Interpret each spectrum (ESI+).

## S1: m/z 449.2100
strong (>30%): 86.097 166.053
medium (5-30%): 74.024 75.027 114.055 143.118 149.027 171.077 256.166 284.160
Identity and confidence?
Low-mass fragments fit 143.118 C7H15N2O+, 114.055 C5H8NO2+, 86.097 C5H12N+, 74.024 C2H4NO2+. Often a marker: 86.097 (leucine or isoleucine immonium); isomers are possible. Tentative formulas, best first: C23H33N2O5S+ 0.35. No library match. It comes off at 1.5 min.

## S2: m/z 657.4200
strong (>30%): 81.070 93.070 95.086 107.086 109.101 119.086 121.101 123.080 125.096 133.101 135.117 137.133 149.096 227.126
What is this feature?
Tentative formulas, best first: C35H61O11+ 0.57. If right, neutral C35H60O11, [M+H]+. Under C35H61O11+: fragment formulas: 137.133 C10H17+, 119.086 C9H11+, 109.101 C8H13+, 107.086 C8H11+, 95.086 C7H11+, 93.070 C7H9+, 81.070 C6H9+. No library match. It comes off at 5.1 min.

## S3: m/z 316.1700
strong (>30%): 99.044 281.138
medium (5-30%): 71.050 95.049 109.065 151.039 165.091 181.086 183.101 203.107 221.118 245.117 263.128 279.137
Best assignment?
Low-mass fragments fit 71.050 C4H7O+. No formula scored well. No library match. It comes off at 2.4 min.

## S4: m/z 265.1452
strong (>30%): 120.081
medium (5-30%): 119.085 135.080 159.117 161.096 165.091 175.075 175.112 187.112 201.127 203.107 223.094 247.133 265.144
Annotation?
Low-mass fragments fit 159.117 C12H15+, 120.081 C8H10N+, 119.085 C9H11+. Often a marker: 120.081 (phenylalanine immonium); isomers are possible. No formula scored well. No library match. It comes off at 1.5 min.

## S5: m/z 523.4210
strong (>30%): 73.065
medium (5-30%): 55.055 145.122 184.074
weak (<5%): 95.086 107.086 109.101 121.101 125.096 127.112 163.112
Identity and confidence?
Ion formula probably C28H59O8+. This ion alone may not settle the call. Confidence 0.63. It comes off at 4.5 min.
Peaks: 184.074: C9H12O4+•; 145.122: C8H17O2+; 107.086: C8H11+; 73.065: C4H9O+; 55.055: C4H7+

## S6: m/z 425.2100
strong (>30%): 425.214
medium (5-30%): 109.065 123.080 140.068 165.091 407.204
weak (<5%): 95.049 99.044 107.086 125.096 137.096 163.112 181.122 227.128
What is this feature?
Low-mass fragments fit 109.065 C7H9O+, 107.086 C8H11+, 95.049 C6H7O+. No formula scored well. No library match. It comes off at 2.4 min.

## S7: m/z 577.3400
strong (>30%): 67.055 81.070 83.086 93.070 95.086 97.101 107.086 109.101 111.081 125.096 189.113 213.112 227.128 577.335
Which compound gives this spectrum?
Low-mass fragments fit 109.101 C8H13+, 107.086 C8H11+, 97.101 C7H13+, 95.086 C7H11+, 93.070 C7H9+, 83.086 C6H11+, 81.070 C6H9+, 67.055 C5H7+. Tentative formulas, best first: C32H49O9+ 0.17; C29H53O9S+ 0.13. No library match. It comes off at 4.7 min.

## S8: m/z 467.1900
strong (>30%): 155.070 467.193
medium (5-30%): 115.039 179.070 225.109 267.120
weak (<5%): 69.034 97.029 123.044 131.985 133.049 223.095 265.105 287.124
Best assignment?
Low-mass fragments fit 115.039 C5H7O3+, 97.029 C5H5O2+, 69.034 C4H5O+. Tentative formulas, best first: C17H32N4O9P+ 0.09. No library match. It comes off at 1.4 min.

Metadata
Organism or sample type: Homo sapiens
Instrument: Q Exactive
Clinical group: healthy
Extract: ethanol-water (9:1)
Material: vagina
Method: C18 positive ESI, Q Exactive
Study: Amerindians UrbanizationGradient
Accession: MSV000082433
